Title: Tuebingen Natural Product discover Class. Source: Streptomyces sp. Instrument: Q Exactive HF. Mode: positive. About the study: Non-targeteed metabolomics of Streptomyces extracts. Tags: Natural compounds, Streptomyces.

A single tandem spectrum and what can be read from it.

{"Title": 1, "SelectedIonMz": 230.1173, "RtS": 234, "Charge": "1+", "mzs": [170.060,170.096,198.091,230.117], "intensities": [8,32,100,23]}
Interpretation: Ion C14H16NO2+, likely [M+H]+ of C14H15NO2; structure open. Confidence 0.87.
Assigned peaks: m/z 170.060 C11H8NO+ (C3H8O lost) | m/z 170.096 C12H12N+ (C2H4O2 lost) | m/z 198.091 C13H12NO+ (CH4O lost) | m/z 230.117 precursor
